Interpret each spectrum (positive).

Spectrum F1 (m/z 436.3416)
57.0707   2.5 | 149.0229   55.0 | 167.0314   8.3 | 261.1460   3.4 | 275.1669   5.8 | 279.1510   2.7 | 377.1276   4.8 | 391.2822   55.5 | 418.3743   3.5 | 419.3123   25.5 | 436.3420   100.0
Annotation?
Likely formula C26H42O4 ([M+NH4]+, ion C26H46NO4+). Likely class: Benzene and substituted derivatives. A better scan would help confirm this. Observed at 302 s.
Fragment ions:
57.0707 = C4H9+
149.0229 = C8H5O3+
391.2822 = C24H39O4+ loss of C2H7N
436.3420 = precursor

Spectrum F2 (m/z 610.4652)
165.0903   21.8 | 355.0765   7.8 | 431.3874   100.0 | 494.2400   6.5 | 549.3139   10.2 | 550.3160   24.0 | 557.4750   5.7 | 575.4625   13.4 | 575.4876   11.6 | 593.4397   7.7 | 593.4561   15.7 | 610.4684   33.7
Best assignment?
Likely formula C35H60O7 ([M+NH4]+, ion C35H64NO7+). A better scan would help confirm this. Observed at 302 s.
Possible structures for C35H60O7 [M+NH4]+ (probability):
Cc1c(C)c2c(c(C)c1OC1OC(CO)C(O)C(O)C1O)CCC(C)(CCCC(C)CCCC(C)CCCC(C)C)O2 0.33
Cc1c(C)c2c(c(C)c1OC1OC(C(O)CO)C(O)C1O)CCC(C)(CCCC(C)CCCC(C)CCCC(C)C)O2 0.03
none of these 0.64
Fragment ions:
165.0903 = C10H13O2+
431.3874 = C29H51O2+ loss of C6H13NO5
593.4397 = C35H61O7+ loss of NH3
610.4684 = precursor

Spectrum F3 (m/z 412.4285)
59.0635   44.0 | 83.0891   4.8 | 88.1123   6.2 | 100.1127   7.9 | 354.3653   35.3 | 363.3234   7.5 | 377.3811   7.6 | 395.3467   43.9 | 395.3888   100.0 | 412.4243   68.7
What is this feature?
By mass alone: 100.1127 C6H14N+, 88.1123 C5H14N+. Observed at 305 s.

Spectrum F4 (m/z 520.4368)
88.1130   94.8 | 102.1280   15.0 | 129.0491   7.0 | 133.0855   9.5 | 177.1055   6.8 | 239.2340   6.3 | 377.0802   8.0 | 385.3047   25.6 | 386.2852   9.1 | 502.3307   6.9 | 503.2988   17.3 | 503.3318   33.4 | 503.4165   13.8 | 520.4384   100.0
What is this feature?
Best ion formula, uncertain: C32H58NO4+. A better scan would help confirm this. Observed at 305 s.
Fragment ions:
88.1130 = C5H14N+
102.1280 = C6H16N+
520.4384 = precursor

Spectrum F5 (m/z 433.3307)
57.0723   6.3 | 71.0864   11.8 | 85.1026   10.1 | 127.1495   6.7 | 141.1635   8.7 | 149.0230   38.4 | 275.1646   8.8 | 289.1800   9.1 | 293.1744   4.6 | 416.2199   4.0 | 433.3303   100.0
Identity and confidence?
Likely formula C27H44O4 ([M+H]+, ion C27H45O4+). Likely class: Benzene and substituted derivatives. Observed at 307 s.
Possible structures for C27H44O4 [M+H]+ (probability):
2-O-decyl 1-O-nonyl benzene-1,2-dicarboxylate, CCCCCCCCCCOC(=O)c1ccccc1C(=O)OCCCCCCCCC 0.30
CC(C)CCCCCCCOC(=O)c1ccccc1C(=O)OCCCCCCC(C)C 0.03
CC(CCCOC(=O)c1ccccc1C(=O)OCCC(C)CC(C)(C)C)CC(C)(C)C (in silico) 0.03
none of these 0.64
Fragment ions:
71.0864 = C5H11+
141.1635 = C10H21+
149.0230 = C8H5O3+
275.1646 = C17H23O3+ loss of C10H22O
289.1800 = C18H25O3+ loss of C9H20O
293.1744 = C17H25O4+ loss of C10H20
433.3303 = precursor

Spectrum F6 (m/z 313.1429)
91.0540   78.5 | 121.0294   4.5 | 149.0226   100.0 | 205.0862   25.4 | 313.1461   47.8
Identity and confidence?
Likely Benzyl butyl phthalate, CCCCOC(=O)c1ccccc1C(=O)OCc1ccccc1 or a close isomer (C19H20O4, [M+H]+). Likely class: Benzene and substituted derivatives. Observed at 314 s.
Possible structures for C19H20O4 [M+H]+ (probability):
Benzyl butyl phthalate, CCCCOC(=O)c1ccccc1C(=O)OCc1ccccc1 0.45
none of these 0.55
Fragment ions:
91.0540 = C7H7+
149.0226 = C8H5O3+ loss of C11H16O
205.0862 = C12H13O3+ loss of C7H8O
313.1461 = precursor

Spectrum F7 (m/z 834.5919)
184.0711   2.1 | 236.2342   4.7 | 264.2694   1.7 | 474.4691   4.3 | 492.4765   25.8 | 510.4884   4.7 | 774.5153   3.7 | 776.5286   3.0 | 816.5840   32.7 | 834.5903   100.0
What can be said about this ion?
Tentatively the lipid Hex2Cer 32:1;O2 (C44H83NO13, [M+H]+). Observed at 316 s.
Fragment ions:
264.2694 = C18H34N+
474.4691 = C32H60NO+
492.4765 = C32H62NO2+
510.4884 = C32H64NO3+
774.5153 = C41H74O13+•
816.5840 = C44H82NO12+ loss of H2O
834.5903 = precursor

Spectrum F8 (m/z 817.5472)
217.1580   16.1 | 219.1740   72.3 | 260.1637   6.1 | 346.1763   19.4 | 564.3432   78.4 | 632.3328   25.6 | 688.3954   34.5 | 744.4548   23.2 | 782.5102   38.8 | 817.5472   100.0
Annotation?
Likely formula C48H69N3O7 ([M+NH4]+, ion C48H73N4O7+). Observed at 317 s.
Possible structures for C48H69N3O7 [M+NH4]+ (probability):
CC(C)(C)c1cc(Cn2c(=O)n(Cc3cc(C(C)(C)C)c(O)c(C(C)(C)C)c3)c(=O)n(C(O)c3cc(C(C)(C)C)c(O)c(C(C)(C)C)c3)c2=O)cc(C(C)(C)C)c1O (in silico) 0.12
CC(C)(C)c1cc(Cn2c(=O)n(Cc3cc(C(C)(C)C)c(O)c(C(C)(C)C)c3)c(=O)n(Cc3cc(C(C)(C)C)c(O)c(C(C)(C)CO)c3)c2=O)cc(C(C)(C)C)c1O (in silico) 0.04
none of these 0.84
Fragment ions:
217.1580 = C15H21O+
219.1740 = C15H23O+
260.1637 = C16H22NO2+
346.1763 = C18H24N3O4+
564.3432 = C33H46N3O5+
632.3328 = C36H46N3O7+ loss of C12H27N
688.3954 = C40H54N3O7+ loss of C8H19N
744.4548 = C44H62N3O7+ loss of C4H11N
782.5102 = C48H68N3O6+ loss of H2O + NH3
817.5472 = precursor

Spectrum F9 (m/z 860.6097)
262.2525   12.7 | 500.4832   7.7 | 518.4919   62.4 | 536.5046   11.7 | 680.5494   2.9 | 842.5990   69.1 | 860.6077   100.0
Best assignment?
Tentatively the lipid Hex2Cer 34:2;O2 (C46H85NO13, [M+H]+). Observed at 321 s.
Fragment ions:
262.2525 = C18H32N+
500.4832 = C34H62NO+
518.4919 = C34H64NO2+
536.5046 = C34H66NO3+
842.5990 = C46H84NO12+ loss of H2O
860.6077 = precursor

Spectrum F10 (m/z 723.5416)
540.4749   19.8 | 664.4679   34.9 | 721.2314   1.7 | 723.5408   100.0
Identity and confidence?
Tentatively the lipid SM 34:2;O2 (C39H77N2O6P, [M+Na]+). Observed at 323 s.
Fragment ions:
664.4679 = C36H68NNaO6P+ loss of C3H9N
723.5408 = precursor

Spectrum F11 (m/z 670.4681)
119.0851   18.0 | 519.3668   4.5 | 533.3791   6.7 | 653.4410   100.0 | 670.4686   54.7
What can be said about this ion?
Likely formula C40H60O7 ([M+NH4]+, ion C40H64NO7+). Observed at 327 s.
Possible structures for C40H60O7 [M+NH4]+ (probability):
CCCCCCCCCCCCCCCCCC(=O)OCC(O)C1OC(c2ccc(C)cc2)OC2COC(c3ccc(C)cc3)OC21 0.30
CCCCCCCCCCCCCCCCCC(=O)OCC(O)C1OC(c2ccc(C)c(C)c2)OC2COC(c3ccccc3)OC21 (in silico) 0.03
CCCCCCCCCCCCCCCC(=O)OCC(O)C1OC(c2ccc(CC)cc2)OC2COC(c3ccc(CC)cc3)OC21 (in silico) 0.03
none of these 0.64
Fragment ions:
119.0851 = C9H11+
519.3668 = C31H51O6+ loss of C9H13NO
653.4410 = C40H61O7+ loss of NH3
670.4686 = precursor

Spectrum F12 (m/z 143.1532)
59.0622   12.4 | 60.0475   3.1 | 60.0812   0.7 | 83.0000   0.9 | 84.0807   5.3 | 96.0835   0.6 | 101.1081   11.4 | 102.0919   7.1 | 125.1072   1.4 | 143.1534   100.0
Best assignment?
Likely formula C8H18N2 ([M+H]+, ion C8H19N2+). Observed at 331 s.

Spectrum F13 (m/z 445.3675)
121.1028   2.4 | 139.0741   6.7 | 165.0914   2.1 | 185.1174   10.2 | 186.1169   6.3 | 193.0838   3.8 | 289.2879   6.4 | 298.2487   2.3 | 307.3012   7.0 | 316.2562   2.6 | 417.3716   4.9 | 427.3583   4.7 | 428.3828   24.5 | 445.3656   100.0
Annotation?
Best ion formula, uncertain: C29H49O3+. This spectrum alone may not be enough to confirm it. Observed at 334 s.

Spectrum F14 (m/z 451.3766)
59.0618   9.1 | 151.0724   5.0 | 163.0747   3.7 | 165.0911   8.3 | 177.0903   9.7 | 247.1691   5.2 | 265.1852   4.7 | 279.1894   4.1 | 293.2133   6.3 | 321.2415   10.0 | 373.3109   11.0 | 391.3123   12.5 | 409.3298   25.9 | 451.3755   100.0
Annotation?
Losses from the precursor: C3H6 to 409.3298. Observed at 334 s.

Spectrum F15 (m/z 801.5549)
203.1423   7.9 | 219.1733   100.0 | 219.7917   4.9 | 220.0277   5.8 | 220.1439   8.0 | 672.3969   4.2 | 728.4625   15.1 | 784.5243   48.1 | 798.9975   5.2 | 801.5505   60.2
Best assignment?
[M+NH4]+ of C48H69N3O6; best candidate, uncertain: Irganox 3114, CC(C)(C)c1cc(Cn2c(=O)n(Cc3cc(C(C)(C)C)c(O)c(C(C)(C)C)c3)c(=O)n(Cc3cc(C(C)(C)C)c(O)c(C(C)(C)C)c3)c2=O)cc(C(C)(C)C)c1O. Likely class: Benzene and substituted derivatives. Observed at 338 s.
Possible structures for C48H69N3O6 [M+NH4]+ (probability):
Irganox 3114, CC(C)(C)c1cc(Cn2c(=O)n(Cc3cc(C(C)(C)C)c(O)c(C(C)(C)C)c3)c(=O)n(Cc3cc(C(C)(C)C)c(O)c(C(C)(C)C)c3)c2=O)cc(C(C)(C)C)c1O 0.66
none of these 0.34
Fragment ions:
203.1423 = C14H19O+
219.1733 = C15H23O+
220.1439 = C12H18N3O+
672.3969 = C40H54N3O6+ loss of C8H19N
728.4625 = C44H62N3O6+ loss of C4H11N
784.5243 = C48H70N3O6+ loss of NH3
801.5505 = precursor

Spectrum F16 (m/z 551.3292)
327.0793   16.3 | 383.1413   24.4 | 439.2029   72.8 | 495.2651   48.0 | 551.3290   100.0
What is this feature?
[M+H]+ of C34H47O4P; best candidate, uncertain: bis(2,4-ditert-butylphenyl) phenyl phosphate, CC(C)(C)c1ccc(OP(=O)(Oc2ccccc2)Oc2ccc(C(C)(C)C)cc2C(C)(C)C)c(C(C)(C)C)c1. Likely class: Organic phosphoric acids and derivatives. Observed at 339 s.
Possible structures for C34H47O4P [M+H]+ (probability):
bis(2,4-ditert-butylphenyl) phenyl phosphate, CC(C)(C)c1ccc(OP(=O)(Oc2ccccc2)Oc2ccc(C(C)(C)C)cc2C(C)(C)C)c(C(C)(C)C)c1 0.55
none of these 0.45
Fragment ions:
327.0793 = C18H16O4P+
383.1413 = C22H24O4P+ loss of C12H24
439.2029 = C26H32O4P+ loss of C8H16
495.2651 = C30H40O4P+ loss of C4H8
551.3290 = precursor

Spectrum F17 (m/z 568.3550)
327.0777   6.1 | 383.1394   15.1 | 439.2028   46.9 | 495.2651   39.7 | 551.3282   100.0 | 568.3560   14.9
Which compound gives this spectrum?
Likely formula C34H47O4P ([M+NH4]+, ion C34H51NO4P+). Observed at 339 s.
Possible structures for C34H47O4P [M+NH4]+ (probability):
bis(2,4-ditert-butylphenyl) phenyl phosphate, CC(C)(C)c1ccc(OP(=O)(Oc2ccccc2)Oc2ccc(C(C)(C)C)cc2C(C)(C)C)c(C(C)(C)C)c1 0.22
CC(C)(C)c1ccc(OP(=O)(Oc2ccc(C(C)(C)C)cc2)Oc2ccc(C(C)(C)C)cc2C(C)(C)C)cc1 (in silico) 0.12
none of these 0.66
Fragment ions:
327.0777 = C18H16O4P+
383.1394 = C22H24O4P+ loss of C12H27N
439.2028 = C26H32O4P+ loss of C8H19N
495.2651 = C30H40O4P+ loss of C4H11N
551.3282 = C34H48O4P+ loss of NH3
568.3560 = precursor

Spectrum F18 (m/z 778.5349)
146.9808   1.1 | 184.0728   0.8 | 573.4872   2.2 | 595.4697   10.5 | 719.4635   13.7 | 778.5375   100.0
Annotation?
Best ion formula, uncertain: C42H78NNaO8P+. Observed at 352 s.
Fragment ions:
146.9808 = C2H5NaO4P+
719.4635 = C39H69NaO8P+ loss of C3H9N
778.5375 = precursor

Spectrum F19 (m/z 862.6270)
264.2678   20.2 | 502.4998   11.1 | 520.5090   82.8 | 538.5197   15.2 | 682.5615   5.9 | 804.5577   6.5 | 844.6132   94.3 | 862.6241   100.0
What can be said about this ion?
Tentatively the lipid Hex2Cer 34:1;O2 (C46H87NO13, [M+H]+). Observed at 356 s.
Fragment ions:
264.2678 = C18H34N+
502.4998 = C34H64NO+
520.5090 = C34H66NO2+
538.5197 = C34H68NO3+
682.5615 = C40H76NO7+ loss of C6H12O6
844.6132 = C46H86NO12+ loss of H2O
862.6241 = precursor

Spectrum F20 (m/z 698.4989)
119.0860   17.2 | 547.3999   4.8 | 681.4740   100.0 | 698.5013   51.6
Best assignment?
Best ion formula, uncertain: C42H68NO7+. Observed at 370 s.
Possible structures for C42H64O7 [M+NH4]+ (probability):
CCCCCCCCCCCCCCCCCC(=O)OCC(O)C1OC(c2ccc(C)c(C)c2)OC2COC(c3ccc(C)c(C)c3)OC21 0.14
none of these 0.86
Fragment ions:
119.0860 = C9H11+
547.3999 = C33H55O6+ loss of C9H13NO
681.4740 = C42H65O7+ loss of NH3
698.5013 = precursor

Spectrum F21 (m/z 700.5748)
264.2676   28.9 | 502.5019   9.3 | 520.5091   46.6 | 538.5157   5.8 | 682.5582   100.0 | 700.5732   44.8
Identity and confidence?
Tentatively the lipid HexCer 34:1;O2 (C40H77NO8, [M+H]+). Observed at 374 s.
Fragment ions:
264.2676 = C18H34N+
520.5091 = C34H66NO2+ loss of C6H12O6
682.5582 = C40H76NO7+ loss of H2O
700.5732 = precursor

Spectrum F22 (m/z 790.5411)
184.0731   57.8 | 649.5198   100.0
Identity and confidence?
Best ion formula, uncertain: C45H77NO8P+. Likely class: Glycerophospholipids. Observed at 388 s.
Fragment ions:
184.0731 = C5H15NO4P+
649.5198 = C43H69O4+ loss of C2H8NO4P

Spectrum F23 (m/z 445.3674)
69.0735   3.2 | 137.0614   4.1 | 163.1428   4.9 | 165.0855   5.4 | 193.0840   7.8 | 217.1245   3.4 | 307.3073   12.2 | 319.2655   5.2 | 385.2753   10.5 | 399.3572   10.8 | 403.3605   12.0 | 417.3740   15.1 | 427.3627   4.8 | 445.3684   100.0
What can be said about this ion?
Best ion formula, uncertain: C29H49O3+. Observed at 400 s.

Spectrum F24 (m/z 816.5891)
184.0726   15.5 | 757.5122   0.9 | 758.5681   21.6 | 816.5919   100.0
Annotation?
Best ion formula, uncertain: C48H83NO7P+. A better scan would help confirm this. Observed at 401 s.

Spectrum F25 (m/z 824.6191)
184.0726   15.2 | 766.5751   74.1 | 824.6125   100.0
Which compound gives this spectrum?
Best ion formula, uncertain: C47H87NO8P+. Observed at 401 s.
Fragment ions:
184.0726 = C5H15NO4P+
766.5751 = C44H81NO7P+ loss of C3H6O
824.6125 = precursor

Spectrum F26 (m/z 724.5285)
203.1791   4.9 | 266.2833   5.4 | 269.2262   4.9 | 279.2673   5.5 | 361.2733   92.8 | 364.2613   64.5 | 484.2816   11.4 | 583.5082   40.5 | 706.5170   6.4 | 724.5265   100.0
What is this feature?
Tentatively the lipid PE O-36:5 (C41H74NO7P, [M+H]+). Observed at 404 s.
Fragment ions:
203.1791 = C15H23+
266.2833 = C18H36N+
269.2262 = C20H29+
279.2673 = C19H35O+
361.2733 = C23H37O3+
484.2816 = C25H43NO6P+
583.5082 = C39H67O3+ loss of C2H8NO4P
706.5170 = C41H73NO6P+ loss of H2O
724.5265 = precursor

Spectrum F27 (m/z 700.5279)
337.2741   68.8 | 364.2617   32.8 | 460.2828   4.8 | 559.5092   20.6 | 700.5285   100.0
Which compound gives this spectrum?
Tentatively the lipid PE O-34:3 (C39H74NO7P, [M+H]+). Observed at 407 s.
Fragment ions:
337.2741 = C21H37O3+
460.2828 = C23H43NO6P+
559.5092 = C37H67O3+ loss of C2H8NO4P
700.5285 = precursor

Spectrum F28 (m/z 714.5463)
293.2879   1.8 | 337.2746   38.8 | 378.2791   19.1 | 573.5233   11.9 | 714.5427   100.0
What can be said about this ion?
Best ion formula, uncertain: C40H77NO7P+. Observed at 428 s.
Fragment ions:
337.2746 = C21H37O3+
378.2791 = C26H36NO+
573.5233 = C38H69O3+ loss of C2H8NO4P
714.5427 = precursor

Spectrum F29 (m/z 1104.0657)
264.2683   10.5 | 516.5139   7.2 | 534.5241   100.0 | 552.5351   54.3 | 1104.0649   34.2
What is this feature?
Best ion formula, uncertain: C70H139N2O6+. Much of the strong signal is not assigned to this ion. Observed at 432 s.

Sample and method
Species: Homo sapiens
Study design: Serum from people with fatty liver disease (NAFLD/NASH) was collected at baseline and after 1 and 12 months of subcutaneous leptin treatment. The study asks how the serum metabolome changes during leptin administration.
Time: 1 month
Material: serum
Treatment: subcutaneous leptin
Clinical group: fatty liver disease (NAFLD)
Method: positive mode QTOF
Dataset: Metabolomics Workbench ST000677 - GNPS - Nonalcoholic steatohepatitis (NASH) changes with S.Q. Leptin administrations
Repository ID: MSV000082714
